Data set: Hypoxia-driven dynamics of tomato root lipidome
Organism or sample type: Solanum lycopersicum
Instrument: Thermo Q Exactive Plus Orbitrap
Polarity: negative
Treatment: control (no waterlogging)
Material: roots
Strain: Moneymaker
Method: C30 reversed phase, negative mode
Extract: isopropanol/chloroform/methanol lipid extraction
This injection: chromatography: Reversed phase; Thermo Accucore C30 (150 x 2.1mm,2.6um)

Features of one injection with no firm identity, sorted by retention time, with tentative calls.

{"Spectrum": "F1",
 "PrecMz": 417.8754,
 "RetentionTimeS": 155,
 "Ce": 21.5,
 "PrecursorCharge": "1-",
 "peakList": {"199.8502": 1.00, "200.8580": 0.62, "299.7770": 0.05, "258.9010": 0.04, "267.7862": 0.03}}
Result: Likely inorganic or metal-containing ion.

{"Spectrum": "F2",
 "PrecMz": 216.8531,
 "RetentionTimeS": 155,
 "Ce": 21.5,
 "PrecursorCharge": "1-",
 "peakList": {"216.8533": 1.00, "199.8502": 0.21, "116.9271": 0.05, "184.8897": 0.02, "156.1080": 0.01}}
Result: Likely inorganic or metal-containing ion. This scan alone may not settle the call.

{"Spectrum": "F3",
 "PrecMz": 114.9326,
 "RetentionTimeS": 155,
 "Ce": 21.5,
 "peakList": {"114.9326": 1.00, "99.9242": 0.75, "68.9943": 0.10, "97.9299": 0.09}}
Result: Likely inorganic or metal-containing ion. This scan alone may not settle the call.

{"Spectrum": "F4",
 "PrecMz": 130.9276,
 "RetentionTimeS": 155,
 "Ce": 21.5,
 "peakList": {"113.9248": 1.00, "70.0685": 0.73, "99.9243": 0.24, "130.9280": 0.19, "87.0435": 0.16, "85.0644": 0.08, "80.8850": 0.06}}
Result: Likely inorganic or metal-containing ion.

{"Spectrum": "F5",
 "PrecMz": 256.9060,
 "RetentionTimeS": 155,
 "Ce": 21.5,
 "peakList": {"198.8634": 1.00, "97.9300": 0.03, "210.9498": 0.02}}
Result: Likely inorganic or metal-containing ion. This scan alone may not settle the call.

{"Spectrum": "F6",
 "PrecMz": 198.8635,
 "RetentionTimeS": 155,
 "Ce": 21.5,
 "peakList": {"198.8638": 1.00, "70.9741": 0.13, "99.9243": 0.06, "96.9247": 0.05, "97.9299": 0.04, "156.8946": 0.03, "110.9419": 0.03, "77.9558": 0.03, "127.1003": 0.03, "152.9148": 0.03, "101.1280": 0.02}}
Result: Likely inorganic or metal-containing ion.

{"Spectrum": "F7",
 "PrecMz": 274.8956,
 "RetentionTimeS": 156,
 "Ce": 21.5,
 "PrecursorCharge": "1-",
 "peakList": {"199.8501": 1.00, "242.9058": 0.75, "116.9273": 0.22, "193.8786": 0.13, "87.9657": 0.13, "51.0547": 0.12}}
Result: Likely inorganic or metal-containing ion.

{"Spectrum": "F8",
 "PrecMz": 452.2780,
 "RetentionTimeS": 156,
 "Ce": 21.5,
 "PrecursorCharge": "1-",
 "peakList": {"255.2327": [1.00, "C16H31O2- loss of C5H12NO5P"], "452.2780": [0.95, "precursor"], "196.0372": [0.09, "C5H11NO5P-"], "214.0478": 0.03}}
Result: Probably LPE 16:0, C21H44NO7P, as [M-H]-.

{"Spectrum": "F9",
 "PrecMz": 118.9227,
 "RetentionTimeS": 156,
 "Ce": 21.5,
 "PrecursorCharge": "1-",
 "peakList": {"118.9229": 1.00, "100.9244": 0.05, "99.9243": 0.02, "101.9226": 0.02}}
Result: Likely inorganic or metal-containing ion.

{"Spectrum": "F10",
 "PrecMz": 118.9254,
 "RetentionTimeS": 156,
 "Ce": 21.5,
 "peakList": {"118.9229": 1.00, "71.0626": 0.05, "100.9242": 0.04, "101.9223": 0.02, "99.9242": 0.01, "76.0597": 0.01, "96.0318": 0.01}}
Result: Likely inorganic or metal-containing ion.

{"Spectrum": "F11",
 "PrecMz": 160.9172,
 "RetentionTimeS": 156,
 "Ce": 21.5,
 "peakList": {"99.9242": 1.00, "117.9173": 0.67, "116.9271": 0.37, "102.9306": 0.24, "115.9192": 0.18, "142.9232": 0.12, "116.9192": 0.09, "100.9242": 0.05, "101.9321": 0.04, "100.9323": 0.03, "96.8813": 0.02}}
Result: Likely inorganic or metal-containing ion. The spectrum may be mixed.

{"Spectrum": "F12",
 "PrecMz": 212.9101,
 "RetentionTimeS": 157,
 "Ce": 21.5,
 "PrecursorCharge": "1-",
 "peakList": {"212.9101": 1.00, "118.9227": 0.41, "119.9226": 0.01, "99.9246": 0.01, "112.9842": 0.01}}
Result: Likely inorganic or metal-containing ion.

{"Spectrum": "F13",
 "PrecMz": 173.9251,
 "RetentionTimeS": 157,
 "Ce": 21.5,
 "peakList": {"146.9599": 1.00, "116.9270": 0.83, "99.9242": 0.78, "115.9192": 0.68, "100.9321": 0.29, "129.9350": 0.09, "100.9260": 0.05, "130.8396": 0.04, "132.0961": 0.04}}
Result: Likely inorganic or metal-containing ion.

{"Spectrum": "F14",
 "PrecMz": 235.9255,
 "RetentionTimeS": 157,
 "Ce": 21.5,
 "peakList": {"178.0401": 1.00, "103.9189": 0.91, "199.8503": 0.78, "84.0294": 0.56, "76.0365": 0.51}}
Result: Likely inorganic or metal-containing ion. This scan alone may not settle the call.

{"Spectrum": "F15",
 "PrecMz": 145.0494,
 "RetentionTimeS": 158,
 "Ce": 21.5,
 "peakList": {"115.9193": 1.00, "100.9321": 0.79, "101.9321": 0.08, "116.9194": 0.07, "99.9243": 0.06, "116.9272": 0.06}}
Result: Likely inorganic or metal-containing ion. The spectrum may be mixed.

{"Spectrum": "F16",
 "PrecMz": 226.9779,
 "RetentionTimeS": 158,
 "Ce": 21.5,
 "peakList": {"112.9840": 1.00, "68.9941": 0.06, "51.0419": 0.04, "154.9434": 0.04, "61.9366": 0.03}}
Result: Likely inorganic or metal-containing ion.
